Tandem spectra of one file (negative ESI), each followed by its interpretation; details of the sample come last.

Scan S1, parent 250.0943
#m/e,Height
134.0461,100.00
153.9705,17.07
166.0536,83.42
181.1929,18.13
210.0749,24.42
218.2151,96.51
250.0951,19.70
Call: Best ion formula, uncertain: C10H12N5O3-. tR 243 s. CE 35.

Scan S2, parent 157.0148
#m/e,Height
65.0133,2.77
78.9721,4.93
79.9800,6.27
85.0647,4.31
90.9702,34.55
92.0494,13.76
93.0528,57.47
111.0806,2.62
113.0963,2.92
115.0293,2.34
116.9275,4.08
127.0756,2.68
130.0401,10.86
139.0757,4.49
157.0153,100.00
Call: Small ions: 92.0494 C6H6N-. The spectrum may be mixed. tR 222 s. CE 35.

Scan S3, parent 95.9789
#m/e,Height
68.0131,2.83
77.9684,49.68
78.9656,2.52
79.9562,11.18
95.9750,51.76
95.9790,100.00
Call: Reads as inorganic or metal-containing ion. The spectrum may be mixed. tR 220 s. CE 35.

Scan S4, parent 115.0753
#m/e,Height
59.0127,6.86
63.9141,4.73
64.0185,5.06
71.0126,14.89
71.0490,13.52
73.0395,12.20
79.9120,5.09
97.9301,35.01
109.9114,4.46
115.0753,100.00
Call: Mass differences fit C4H8 to 59.0127. Small ions: 73.0395 C2H5N2O-, 71.0126 C3H3O2-, 59.0127 C2H3O2-. tR 210 s. CE 35.

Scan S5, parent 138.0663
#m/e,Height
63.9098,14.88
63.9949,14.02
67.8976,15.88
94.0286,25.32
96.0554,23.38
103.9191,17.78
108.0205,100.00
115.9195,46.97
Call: Mass differences fit C2H2O to 96.0554. Small ions: 96.0554 C4H6N3-, 94.0286 C5H4NO-. tR 226 s. CE 35.

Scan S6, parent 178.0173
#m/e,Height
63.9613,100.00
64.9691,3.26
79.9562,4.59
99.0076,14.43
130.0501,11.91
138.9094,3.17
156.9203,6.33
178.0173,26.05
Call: Reads as inorganic or metal-containing ion. tR 237 s. CE 35.

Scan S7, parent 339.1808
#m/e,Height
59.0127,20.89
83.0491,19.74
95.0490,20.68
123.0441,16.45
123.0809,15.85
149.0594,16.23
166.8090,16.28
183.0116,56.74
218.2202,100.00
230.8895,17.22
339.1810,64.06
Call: Best ion formula, uncertain: C18H27O6-. tR 147 s. CE 35.

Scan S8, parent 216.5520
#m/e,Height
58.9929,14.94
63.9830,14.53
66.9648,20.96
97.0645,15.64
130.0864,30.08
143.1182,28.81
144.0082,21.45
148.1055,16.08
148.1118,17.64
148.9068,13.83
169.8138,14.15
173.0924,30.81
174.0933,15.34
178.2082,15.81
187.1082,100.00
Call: Not annotated. tR 239 s. CE 35.

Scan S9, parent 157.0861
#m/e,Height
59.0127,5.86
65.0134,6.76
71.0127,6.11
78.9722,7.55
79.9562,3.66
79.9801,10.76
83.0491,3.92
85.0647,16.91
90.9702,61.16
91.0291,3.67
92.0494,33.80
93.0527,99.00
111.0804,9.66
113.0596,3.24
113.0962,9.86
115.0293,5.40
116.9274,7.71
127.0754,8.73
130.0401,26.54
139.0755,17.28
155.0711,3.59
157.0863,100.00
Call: Composition C8H13O3-; not identified further. The spectrum may be mixed. tR 205 s. CE 35.

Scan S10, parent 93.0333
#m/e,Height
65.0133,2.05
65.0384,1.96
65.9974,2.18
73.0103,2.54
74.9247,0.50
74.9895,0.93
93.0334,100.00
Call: Mass differences fit CO to 65.0384. Small ions: 65.0384 C5H5-. tR 169 s. CE 35.

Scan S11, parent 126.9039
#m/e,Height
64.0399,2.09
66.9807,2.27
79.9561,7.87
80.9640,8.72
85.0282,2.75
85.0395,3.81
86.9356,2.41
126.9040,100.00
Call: No annotation. tR 223 s. CE 35.

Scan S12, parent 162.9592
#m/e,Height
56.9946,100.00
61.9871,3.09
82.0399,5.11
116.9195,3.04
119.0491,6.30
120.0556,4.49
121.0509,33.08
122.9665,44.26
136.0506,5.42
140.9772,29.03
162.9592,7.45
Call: Not annotated. tR 157 s. CE 35.

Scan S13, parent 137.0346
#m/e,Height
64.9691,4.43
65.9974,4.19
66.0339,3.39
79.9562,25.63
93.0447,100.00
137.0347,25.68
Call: Mass differences fit CO2 to 93.0447. Small ions: 93.0447 C5H5N2-. tR 245 s. CE 35.

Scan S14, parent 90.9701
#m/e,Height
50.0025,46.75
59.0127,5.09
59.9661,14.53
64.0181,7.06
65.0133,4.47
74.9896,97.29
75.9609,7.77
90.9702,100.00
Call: Unassigned. The spectrum may be mixed. tR 241 s. CE 35.

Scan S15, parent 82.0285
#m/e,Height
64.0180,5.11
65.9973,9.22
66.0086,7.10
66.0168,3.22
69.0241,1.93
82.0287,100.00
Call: Mass differences fit H2O to 64.0180. Small ions: 64.0180 C4H2N-. The spectrum may be mixed. tR 158 s. CE 35.

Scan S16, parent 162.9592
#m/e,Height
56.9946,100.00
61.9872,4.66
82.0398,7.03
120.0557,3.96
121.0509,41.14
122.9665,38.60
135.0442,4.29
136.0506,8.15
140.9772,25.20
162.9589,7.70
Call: No confident match or formula. tR 206 s. CE 35.

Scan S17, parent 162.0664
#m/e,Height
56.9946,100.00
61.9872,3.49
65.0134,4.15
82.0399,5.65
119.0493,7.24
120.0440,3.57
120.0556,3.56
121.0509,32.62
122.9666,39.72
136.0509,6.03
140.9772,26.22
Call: Small ions: 121.0509 C5H5N4-, 82.0399 C3H4N3-. The spectrum may be mixed. tR 157 s. CE 35.

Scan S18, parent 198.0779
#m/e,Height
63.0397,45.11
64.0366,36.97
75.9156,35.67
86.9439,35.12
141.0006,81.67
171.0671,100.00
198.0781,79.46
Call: Composition C10H8N5-; not identified further. This scan alone may not settle the call. tR 272 s. CE 35.

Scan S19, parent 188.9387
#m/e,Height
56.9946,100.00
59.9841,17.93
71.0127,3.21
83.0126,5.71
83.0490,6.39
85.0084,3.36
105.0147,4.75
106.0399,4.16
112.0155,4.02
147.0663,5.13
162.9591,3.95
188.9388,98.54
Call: Unknown. tR 202 s. CE 35.

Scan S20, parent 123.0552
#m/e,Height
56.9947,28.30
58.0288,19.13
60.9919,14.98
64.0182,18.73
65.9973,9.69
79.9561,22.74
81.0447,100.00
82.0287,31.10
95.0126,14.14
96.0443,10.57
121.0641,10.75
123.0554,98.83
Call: Mass differences fit C2H2O to 81.0447. Small ions: 82.0287 C4H4NO-, 81.0447 C4H5N2-, 64.0182 C4H2N-. The spectrum may be mixed. tR 222 s. CE 35.

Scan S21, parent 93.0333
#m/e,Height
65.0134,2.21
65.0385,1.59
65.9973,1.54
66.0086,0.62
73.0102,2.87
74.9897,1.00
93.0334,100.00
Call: Mass differences fit CO to 65.0385. Small ions: 65.0385 C5H5-. tR 217 s. CE 35.

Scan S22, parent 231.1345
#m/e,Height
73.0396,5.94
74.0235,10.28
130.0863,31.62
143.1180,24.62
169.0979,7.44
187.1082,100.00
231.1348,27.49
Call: C10H19N2O4-; most likely C10H20N2O4 as [M-H]-. No structure assigned. tR 236 s. CE 35.

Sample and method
Mass spectrometer: Q Exactive
Preparation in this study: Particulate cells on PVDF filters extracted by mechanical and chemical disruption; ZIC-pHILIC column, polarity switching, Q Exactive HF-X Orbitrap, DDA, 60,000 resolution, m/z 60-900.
Material: marine particulate matter on filter
Latitude and longitude as deposited: 48.15 N, 123.01 W
Setting: Puget Sound seawater, 8 m depth, summer
Dose: 90 nM
Time: 24 hours
Treatment: 13C7,15N-labelled homarine
Method: HILIC negative mode DDA
Data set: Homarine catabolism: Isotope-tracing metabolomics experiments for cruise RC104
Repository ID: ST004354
